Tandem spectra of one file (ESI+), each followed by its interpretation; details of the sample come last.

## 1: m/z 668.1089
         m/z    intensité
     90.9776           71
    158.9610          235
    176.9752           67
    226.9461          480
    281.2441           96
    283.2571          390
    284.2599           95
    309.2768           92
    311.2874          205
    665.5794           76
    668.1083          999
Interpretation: Reads as inorganic or metal-containing ion. A better scan would help confirm this. RT = 609 s

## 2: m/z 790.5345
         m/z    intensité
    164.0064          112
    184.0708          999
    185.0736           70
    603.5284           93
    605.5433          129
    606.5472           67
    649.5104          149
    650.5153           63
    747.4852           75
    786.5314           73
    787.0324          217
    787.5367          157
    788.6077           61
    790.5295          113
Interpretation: Ion formula probably C45H77NO8P+. A better scan would help confirm this. RT = 572 s

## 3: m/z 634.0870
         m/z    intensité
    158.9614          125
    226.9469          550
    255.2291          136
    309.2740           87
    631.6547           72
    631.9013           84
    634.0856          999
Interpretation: Reads as inorganic or metal-containing ion. RT = 600 s

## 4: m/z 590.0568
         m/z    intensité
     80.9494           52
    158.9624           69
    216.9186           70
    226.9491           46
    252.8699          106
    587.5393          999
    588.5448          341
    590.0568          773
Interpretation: Reads as inorganic or metal-containing ion. RT = 612 s

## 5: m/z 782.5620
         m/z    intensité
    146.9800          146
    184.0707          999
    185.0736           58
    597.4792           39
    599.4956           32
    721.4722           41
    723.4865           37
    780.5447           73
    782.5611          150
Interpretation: Ion formula probably C44H81NO8P+. RT = 565 s

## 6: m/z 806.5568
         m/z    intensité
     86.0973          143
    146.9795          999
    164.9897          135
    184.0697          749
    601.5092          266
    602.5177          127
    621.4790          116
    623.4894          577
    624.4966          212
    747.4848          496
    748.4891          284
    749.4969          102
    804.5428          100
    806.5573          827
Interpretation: Precursor loses C3H9N to 747.4848. Fragments with one fitting formula: 86.0973 C5H12N+. RT = 594 s

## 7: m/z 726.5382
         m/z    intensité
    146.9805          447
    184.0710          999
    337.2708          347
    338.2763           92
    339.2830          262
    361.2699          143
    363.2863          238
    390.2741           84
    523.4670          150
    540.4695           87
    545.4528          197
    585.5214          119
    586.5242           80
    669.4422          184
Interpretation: Ion formula probably C41H77NO7P+. A better scan would help confirm this. RT = 563 s

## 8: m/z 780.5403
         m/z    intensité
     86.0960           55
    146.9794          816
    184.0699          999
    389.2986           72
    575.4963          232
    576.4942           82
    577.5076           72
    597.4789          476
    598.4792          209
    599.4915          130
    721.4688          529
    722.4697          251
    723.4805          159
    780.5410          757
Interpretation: Precursor loses C3H9N to 721.4688. Fragments with one fitting formula: 86.0960 C5H12N+. RT = 601 s

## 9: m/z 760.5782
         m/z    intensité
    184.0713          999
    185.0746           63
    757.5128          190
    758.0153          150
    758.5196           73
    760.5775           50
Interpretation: Ion formula probably C42H81NO8P+. The selected precursor is its M+2 isotope peak. RT = 562 s

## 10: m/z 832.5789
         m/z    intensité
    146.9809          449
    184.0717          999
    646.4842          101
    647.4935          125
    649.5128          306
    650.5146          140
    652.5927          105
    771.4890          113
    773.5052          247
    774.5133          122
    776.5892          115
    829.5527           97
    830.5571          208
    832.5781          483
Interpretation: Ion formula probably C46H84NNaO8P+. Class: Glycerophospholipids. RT = 544 s.
Fragment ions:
- 646.4842 C35H69NO7P+
- 774.5133 C43H76NaO8P+•
- 776.5892 C44H84NNaO6P+
- 832.5781 precursor

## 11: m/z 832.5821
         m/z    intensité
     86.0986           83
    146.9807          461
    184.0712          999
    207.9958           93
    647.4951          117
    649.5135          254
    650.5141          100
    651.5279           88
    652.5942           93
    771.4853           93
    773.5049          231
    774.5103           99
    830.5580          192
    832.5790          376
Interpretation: Ion formula probably C46H84NNaO8P+. Class: Glycerophospholipids. RT = 546 s

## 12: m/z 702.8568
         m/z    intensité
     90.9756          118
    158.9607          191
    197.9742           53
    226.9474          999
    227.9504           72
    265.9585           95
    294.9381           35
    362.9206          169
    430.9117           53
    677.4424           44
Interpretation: Reads as salt cluster ion (C7H14O21P2Na9+). RT = 643 s

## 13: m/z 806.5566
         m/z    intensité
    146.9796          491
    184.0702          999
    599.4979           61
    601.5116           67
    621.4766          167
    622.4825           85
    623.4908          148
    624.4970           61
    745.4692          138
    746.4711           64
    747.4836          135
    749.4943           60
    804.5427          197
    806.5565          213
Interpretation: Precursor loses C3H9N to 747.4836. RT = 578 s

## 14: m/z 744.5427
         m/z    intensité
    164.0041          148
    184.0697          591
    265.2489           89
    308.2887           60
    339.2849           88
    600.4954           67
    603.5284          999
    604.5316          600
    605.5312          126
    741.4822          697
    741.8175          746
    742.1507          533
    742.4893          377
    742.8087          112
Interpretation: Ion formula probably C41H77NO8P+. The selected precursor is its M+2 isotope peak. RT = 593 s

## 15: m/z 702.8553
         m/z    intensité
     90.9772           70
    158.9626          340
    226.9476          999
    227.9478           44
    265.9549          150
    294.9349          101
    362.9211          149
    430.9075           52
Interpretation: Reads as salt cluster ion (C7H14O21P2Na9+). RT = 639 s

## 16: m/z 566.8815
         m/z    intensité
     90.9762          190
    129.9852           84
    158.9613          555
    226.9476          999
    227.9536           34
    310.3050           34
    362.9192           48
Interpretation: Reads as inorganic or metal-containing ion. RT = 633 s

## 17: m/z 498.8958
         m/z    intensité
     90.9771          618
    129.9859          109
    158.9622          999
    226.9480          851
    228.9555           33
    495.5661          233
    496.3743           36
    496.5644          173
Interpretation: Reads as inorganic or metal-containing ion. RT = 655 s

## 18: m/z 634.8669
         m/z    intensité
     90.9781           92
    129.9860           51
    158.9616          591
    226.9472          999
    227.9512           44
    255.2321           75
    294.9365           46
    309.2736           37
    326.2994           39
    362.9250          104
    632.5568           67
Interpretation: Reads as inorganic or metal-containing ion. RT = 637 s

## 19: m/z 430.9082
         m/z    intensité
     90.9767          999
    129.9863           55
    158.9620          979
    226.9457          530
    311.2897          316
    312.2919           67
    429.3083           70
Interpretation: Reads as inorganic or metal-containing ion. RT = 643 s

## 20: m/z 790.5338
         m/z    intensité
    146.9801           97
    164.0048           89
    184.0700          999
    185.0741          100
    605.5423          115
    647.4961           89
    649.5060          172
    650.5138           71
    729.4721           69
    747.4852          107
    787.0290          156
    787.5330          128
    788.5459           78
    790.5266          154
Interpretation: Ion formula probably C45H77NO8P+. A better scan would help confirm this. RT = 580 s

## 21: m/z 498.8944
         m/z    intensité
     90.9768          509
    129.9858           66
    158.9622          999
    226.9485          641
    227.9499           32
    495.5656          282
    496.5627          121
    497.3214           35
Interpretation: Reads as inorganic or metal-containing ion. RT = 653 s

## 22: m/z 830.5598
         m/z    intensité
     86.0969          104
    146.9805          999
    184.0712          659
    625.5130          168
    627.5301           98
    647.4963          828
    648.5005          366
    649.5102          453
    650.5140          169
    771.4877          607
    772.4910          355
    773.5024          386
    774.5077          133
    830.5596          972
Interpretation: Precursor loses C3H9N to 771.4877. Fragments with one fitting formula: 86.0969 C5H12N+. RT = 555 s

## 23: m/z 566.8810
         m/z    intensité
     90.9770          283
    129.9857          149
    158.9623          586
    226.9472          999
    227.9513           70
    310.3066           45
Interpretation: Reads as inorganic or metal-containing ion. RT = 626 s

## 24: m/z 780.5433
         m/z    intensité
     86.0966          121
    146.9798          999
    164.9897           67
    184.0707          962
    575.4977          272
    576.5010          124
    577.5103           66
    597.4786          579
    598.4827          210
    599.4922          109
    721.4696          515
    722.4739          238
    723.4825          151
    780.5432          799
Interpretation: Precursor loses C3H9N to 721.4696. Fragments with one fitting formula: 86.0966 C5H12N+. RT = 571 s

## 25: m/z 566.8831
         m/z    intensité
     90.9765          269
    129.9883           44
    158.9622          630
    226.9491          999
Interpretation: Reads as inorganic or metal-containing ion. RT = 665 s

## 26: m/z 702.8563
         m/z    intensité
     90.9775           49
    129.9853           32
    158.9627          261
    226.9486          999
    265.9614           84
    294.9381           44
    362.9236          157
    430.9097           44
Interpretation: Reads as salt cluster ion (C7H14O21P2Na9+). RT = 673 s

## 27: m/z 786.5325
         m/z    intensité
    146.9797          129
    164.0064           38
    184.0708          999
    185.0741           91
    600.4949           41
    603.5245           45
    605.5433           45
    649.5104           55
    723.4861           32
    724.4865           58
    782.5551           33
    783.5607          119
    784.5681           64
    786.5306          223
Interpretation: Ion formula probably C42H77NO10P+. A better scan would help confirm this. RT = 574 s

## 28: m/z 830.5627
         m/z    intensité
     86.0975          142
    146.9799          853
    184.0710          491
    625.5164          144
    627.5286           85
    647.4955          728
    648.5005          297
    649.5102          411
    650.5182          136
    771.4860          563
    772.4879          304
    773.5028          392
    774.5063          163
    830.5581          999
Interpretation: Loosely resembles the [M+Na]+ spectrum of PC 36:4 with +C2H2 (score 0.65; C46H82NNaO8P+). Fragments with one fitting formula: 86.0975 C5H12N+. RT = 557 s

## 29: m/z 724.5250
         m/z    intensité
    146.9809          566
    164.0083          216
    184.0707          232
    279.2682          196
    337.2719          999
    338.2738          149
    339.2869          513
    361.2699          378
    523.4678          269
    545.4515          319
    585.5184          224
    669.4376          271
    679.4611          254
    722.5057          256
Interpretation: Ion formula probably C41H75NO7P+. A better scan would help confirm this. RT = 550 s

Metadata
Source: Mus musculus
Mass spectrometer: impact
Preparation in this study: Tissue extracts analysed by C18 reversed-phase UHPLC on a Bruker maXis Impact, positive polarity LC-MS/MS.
Method: C18 RP-UHPLC positive maXis Impact
Treatment: GBS colonization
Material: vagina
